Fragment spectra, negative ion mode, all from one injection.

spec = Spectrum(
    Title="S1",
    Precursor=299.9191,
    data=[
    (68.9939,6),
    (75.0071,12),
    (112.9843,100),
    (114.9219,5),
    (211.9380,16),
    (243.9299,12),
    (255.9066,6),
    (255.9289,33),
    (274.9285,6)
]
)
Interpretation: Reads as inorganic or metal-containing ion. Estimated probability 0.80. Eluted at 27.1 min. Collision energy 21.5.

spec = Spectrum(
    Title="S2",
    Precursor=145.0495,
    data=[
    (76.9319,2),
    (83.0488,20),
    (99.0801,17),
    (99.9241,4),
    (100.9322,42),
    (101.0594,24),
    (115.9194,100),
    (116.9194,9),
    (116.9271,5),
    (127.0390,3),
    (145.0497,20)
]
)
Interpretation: Reads as inorganic or metal-containing ion. This scan alone may not settle the call. Estimated probability 0.78. The spectrum may be mixed. Eluted at 27.1 min. Collision energy 21.5.

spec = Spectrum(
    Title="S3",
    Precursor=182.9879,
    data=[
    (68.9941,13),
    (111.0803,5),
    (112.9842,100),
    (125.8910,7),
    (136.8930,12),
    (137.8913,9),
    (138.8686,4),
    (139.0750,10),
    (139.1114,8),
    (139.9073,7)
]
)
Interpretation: Reads as inorganic or metal-containing ion. Estimated probability 0.80. The spectrum may be mixed. Eluted at 27.1 min. Collision energy 21.5.

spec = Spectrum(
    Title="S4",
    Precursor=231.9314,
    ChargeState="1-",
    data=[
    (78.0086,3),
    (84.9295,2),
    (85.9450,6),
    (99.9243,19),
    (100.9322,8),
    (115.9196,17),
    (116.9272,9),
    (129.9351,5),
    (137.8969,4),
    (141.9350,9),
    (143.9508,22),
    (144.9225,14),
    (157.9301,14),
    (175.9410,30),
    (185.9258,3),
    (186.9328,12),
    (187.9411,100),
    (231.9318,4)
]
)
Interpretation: Reads as inorganic or metal-containing ion. Estimated probability 0.80. Eluted at 27.1 min. Collision energy 21.5.

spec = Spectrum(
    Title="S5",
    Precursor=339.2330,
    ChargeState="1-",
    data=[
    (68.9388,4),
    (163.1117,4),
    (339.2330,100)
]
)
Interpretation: The ion is C23H31O2-. This scan alone may not settle the call. Eluted at 27.1 min. Collision energy 21.5.

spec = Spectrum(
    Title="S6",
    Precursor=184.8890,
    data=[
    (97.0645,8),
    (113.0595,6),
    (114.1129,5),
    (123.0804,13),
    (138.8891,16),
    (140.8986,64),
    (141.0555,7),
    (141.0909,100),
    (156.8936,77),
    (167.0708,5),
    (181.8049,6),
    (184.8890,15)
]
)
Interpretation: Neutral losses: CO to 156.8936, CO2 to 140.8986. The spectrum may be mixed. Eluted at 27.1 min. Collision energy 21.5.

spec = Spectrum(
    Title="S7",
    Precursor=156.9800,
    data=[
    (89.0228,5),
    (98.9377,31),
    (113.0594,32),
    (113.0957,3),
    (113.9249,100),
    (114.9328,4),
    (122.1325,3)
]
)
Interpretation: Reads as inorganic or metal-containing ion. Estimated probability 0.80. The spectrum may be mixed. Eluted at 27.1 min. Collision energy 21.5.

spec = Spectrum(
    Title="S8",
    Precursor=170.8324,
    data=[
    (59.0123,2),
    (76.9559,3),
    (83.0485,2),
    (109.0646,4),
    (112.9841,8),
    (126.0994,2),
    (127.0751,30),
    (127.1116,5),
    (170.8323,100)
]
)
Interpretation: Reads as inorganic or metal-containing ion. Estimated probability 0.80. The spectrum may be mixed. Eluted at 27.1 min. Collision energy 21.5.

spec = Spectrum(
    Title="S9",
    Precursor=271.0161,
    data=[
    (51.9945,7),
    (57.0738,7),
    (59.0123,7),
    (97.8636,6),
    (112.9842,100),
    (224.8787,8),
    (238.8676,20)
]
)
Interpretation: Reads as inorganic or metal-containing ion. Estimated probability 0.80. Eluted at 27.1 min. Collision energy 21.5.

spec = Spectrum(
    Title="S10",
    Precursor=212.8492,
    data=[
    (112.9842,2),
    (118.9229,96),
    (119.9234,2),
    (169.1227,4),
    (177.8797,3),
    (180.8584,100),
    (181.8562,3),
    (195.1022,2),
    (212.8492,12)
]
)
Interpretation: Reads as inorganic or metal-containing ion. Estimated probability 0.80. The spectrum may be mixed. Eluted at 27.1 min. Collision energy 21.5.

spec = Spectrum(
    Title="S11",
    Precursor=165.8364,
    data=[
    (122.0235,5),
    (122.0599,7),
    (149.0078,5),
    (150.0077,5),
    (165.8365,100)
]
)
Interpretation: Reads as inorganic or metal-containing ion. This scan alone may not settle the call. Estimated probability 0.78. Eluted at 27.1 min. Collision energy 21.5.

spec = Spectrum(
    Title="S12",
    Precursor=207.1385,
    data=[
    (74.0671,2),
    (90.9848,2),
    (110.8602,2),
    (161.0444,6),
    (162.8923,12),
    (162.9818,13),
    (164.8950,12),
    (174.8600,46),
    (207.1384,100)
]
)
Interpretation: Reads as inorganic or metal-containing ion. Estimated probability 0.80. The spectrum may be mixed. Eluted at 27.1 min. Collision energy 21.5.

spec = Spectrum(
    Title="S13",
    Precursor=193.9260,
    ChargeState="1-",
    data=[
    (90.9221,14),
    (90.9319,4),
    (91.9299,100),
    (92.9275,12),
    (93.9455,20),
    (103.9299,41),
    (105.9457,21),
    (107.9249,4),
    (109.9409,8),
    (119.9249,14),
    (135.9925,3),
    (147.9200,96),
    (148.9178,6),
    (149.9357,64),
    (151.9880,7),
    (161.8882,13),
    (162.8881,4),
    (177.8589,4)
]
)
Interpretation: Reads as inorganic or metal-containing ion. Estimated probability 0.80. Eluted at 27.1 min. Collision energy 21.5.

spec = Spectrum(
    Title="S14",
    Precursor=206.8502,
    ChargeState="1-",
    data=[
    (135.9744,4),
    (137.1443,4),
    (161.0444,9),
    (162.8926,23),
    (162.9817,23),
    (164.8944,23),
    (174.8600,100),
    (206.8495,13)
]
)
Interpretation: Reads as inorganic or metal-containing ion. Estimated probability 0.80. The spectrum may be mixed. Eluted at 27.1 min. Collision energy 21.5.

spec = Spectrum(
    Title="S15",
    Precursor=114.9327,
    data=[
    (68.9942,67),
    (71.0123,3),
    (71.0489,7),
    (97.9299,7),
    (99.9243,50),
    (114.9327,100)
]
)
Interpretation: Reads as inorganic or metal-containing ion. This scan alone may not settle the call. Estimated probability 0.78. The spectrum may be mixed. Eluted at 27.1 min. Collision energy 21.5.

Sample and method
Species: Solanum lycopersicum
Instrument: Thermo Q Exactive Plus Orbitrap
Sample: extract: isopropanol/chloroform/methanol lipid extraction; method: C30 reversed phase, negative mode; treatment: control (no waterlogging); strain: Moneymaker; material: roots
Title: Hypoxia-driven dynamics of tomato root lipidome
